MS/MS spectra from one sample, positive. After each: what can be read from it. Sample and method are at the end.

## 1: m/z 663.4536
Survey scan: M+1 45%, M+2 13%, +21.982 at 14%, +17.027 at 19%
74.915 32, 128.940 33, 202.078 192, 274.227 33, 278.847 31
380.353 116, 381.356 65, 495.266 317 = C30H40O4P+, 551.328 893 = C34H48O4P+, 552.331 42
607.390 1000 = C38H56O4P+ (loss of C4H8), 663.452 380 = C42H64O4P+ (precursor)
Result: Likely Tris(2,4-di-tert-butylphenyl)phosphate, CC(C)(C)c1ccc(OP(=O)(Oc2ccc(C(C)(C)C)cc2C(C)(C)C)Oc2ccc(C(C)(C)C)cc2C(C)(C)C)c(C(C)(C)C)c1 (C42H63O4P, [M+H]+). (p = 0.77). Retention 15.1 min. Collision energy 23.
Structure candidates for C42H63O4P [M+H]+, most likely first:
  Tris(2,4-di-tert-butylphenyl)phosphate, CC(C)(C)c1ccc(OP(=O)(Oc2ccc(C(C)(C)C)cc2C(C)(C)C)Oc2ccc(C(C)(C)C)cc2C(C)(C)C)c(C(C)(C)C)c1, p=77%
  none of these, p=23%

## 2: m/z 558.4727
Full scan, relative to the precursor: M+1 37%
80.901 117, 83.895 121, 89.060 186, 115.045 128, 123.959 116
202.078 525, 369.300 381 = C22H41O4+, 397.331 1000 = C24H45O4+, 533.831 124, 553.720 132
Result: Ion C32H64NO6+, likely [M+NH4]+ of C32H60O6; structure open. (p = 0.96). Retention 15.0 min. Collision energy 23.
Structure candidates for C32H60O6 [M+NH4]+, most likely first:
  2,2-bis(octanoyloxymethyl)butyl decanoate, CCCCCCCCCC(=O)OCC(CC)(COC(=O)CCCCCCC)COC(=O)CCCCCCC, p=8%
  none of these, p=92%

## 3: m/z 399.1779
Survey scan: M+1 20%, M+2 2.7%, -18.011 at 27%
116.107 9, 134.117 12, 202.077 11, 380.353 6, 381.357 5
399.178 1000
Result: Tentative composition C21H28NaO6+. This ion alone may not settle the call. Retention 15.0 min. Collision energy 23.

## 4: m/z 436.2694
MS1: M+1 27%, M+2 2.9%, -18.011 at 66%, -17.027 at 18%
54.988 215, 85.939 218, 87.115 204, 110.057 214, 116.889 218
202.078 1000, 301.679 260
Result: Tentative composition C24H38NO6+. A better scan would help confirm this. Retention 15.1 min. Collision energy 23.

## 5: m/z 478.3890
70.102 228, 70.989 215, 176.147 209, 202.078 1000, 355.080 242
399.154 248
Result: Tentative composition C29H52NO4+. Much of the strong signal is not assigned to this ion. The spectrum may be mixed. Retention 14.9 min. Collision energy 23.

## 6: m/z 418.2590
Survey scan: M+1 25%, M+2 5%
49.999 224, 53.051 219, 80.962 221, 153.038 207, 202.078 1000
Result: Tentative composition C24H36NO5+. (p = 0.60). Retention 15.0 min. Collision energy 23.
Structure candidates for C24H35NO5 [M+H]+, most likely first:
  Decoquinate, CCCCCCCCCCOc1cc2c(O)c(C(=O)OCC)cnc2cc1OCC, p=30%
  none of these, p=70%

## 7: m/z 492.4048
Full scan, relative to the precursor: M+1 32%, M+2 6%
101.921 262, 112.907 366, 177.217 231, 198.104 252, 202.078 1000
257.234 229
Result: Tentative composition C30H54NO4+. A better scan would help confirm this. Retention 15.0 min. Collision energy 23.

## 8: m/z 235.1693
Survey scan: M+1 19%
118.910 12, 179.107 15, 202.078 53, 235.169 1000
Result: Tentative composition C15H23O2+. Retention 15.0 min. Collision energy 23.

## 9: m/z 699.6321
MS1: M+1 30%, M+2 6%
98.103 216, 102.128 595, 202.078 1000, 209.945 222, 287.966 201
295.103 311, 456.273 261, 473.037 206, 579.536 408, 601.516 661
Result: Tentative composition C42H84NO6+. The selected precursor is its M+1 isotope peak. Retention 14.9 min. Collision energy 23.

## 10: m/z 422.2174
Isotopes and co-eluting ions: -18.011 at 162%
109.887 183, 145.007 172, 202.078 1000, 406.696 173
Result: Tentative composition C22H32NO7+. (p = 0.51). Retention 15.0 min. Collision energy 23.

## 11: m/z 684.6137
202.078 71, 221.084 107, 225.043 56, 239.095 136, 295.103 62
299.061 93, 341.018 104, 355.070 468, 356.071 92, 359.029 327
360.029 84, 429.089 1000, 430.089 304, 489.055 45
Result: Likely siloxane background ion. (p = 0.95) The spectrum may be mixed. Retention 14.9 min. Collision energy 23.

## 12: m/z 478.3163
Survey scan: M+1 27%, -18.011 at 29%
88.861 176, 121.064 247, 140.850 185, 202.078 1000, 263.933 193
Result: Candidate ion formulas, none certain: C27H44NO6+ (54% of fragment height). Retention 14.9 min. Collision energy 23.

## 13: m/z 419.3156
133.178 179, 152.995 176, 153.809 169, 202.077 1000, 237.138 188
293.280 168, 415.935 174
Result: Tentative composition C26H43O4+. A better scan would help confirm this. The spectrum may be mixed. Retention 15.1 min. Collision energy 23.

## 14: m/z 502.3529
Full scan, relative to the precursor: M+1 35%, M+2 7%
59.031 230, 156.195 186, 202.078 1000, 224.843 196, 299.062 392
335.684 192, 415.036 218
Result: Likely siloxane background ion. (p = 0.95). Retention 14.9 min. Collision energy 23.

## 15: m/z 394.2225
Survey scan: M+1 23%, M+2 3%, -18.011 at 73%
73.951 165, 161.185 152, 202.078 1000, 209.118 169 = C12H17O3+, 390.711 172
Result: Tentative composition C21H32NO6+. (p = 0.51). Retention 15.1 min. Collision energy 23.

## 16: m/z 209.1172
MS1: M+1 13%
135.080 799 = C9H11O+ (loss of C3H6O2), 149.023 26, 202.078 42, 209.117 1000 = C12H17O3+ (precursor)
Result: Ion C12H17O3+, likely [M+H]+ of C12H16O3; structure open. (p = 0.80). Retention 15.0 min. Collision energy 23.

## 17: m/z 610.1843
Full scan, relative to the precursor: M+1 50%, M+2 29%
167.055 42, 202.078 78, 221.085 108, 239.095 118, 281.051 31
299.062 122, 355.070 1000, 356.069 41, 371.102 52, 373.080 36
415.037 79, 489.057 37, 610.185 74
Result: Likely siloxane background ion. (p = 0.95). Retention 15.1 min. Collision energy 23.

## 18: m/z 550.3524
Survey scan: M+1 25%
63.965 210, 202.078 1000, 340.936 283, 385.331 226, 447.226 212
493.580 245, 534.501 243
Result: Candidate ion formulas, none certain: C34H48NO5+ (38% of fragment height). Retention 15.0 min. Collision energy 23.

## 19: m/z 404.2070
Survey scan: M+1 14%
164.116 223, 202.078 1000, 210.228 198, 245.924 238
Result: Tentative composition C22H30NO6+. A better scan would help confirm this. (p = 0.72). Retention 15.0 min. Collision energy 23.

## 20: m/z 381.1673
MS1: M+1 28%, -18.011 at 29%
117.092 7 = C6H13O2+, 202.078 38, 236.073 7, 339.932 8, 381.167 1000 = C21H26NaO5+ (precursor)
Result: Tentative composition C21H26NaO5+. This ion alone may not settle the call. (p = 0.77). Retention 15.0 min. Collision energy 23.

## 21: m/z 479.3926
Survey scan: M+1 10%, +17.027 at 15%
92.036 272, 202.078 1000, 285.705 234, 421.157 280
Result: Tentative composition C29H52NO4+. The selected precursor is its M+1 isotope peak. Retention 15.1 min. Collision energy 23.

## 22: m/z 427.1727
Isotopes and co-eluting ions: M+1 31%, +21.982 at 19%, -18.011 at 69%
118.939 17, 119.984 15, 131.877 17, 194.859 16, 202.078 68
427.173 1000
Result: Candidate ion formulas, none certain: C17H32O10P+ (50% of fragment height). Retention 14.9 min. Collision energy 23.

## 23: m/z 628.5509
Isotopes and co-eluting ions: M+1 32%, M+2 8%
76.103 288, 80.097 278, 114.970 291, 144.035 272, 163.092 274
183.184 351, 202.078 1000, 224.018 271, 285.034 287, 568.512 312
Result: Tentative composition C37H74NO6+. A better scan would help confirm this. Much of the strong signal is not assigned to this ion. Retention 15.0 min. Collision energy 23.

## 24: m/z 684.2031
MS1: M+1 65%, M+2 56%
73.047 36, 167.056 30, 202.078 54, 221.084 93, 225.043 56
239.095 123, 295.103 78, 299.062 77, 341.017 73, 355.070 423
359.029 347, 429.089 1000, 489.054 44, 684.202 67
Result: Likely siloxane background ion. (p = 0.95). Retention 15.0 min. Collision energy 23.

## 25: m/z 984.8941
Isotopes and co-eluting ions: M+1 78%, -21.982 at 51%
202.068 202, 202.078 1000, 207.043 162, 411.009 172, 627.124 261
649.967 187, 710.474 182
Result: Tentative composition C63H118NO6+. Retention 15.0 min. Collision energy 23.

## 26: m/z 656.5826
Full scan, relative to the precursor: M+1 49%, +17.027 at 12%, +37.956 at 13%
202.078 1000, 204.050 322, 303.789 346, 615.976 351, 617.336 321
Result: Tentative composition C39H78NO6+. Retention 15.0 min. Collision energy 23.

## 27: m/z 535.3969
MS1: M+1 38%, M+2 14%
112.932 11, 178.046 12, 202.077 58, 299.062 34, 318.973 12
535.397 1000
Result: Tentative composition C30H56NaO6+. This ion alone may not settle the call. Retention 14.9 min. Collision energy 23.

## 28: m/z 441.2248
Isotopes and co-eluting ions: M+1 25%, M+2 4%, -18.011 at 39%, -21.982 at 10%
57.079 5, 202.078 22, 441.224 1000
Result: Tentative composition C24H34NaO6+. This ion alone may not settle the call. (p = 0.83). Retention 15.0 min. Collision energy 23.

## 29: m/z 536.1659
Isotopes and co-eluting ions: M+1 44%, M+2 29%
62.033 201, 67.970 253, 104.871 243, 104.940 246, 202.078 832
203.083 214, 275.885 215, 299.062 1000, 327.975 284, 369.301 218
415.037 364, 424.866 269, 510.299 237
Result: Likely siloxane background ion. A better scan would help confirm this. (p = 0.93). Retention 15.0 min. Collision energy 23.

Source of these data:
Organism or sample type: Homo sapiens
Instrument: Thermo Orbitrap Exploris 240
Treatment: HCMV infection (TB40/E-GFP)
Material: cultured fibroblast cells
Strain: HFF-hTERT fibroblasts
Time: 24 hours post infection
Run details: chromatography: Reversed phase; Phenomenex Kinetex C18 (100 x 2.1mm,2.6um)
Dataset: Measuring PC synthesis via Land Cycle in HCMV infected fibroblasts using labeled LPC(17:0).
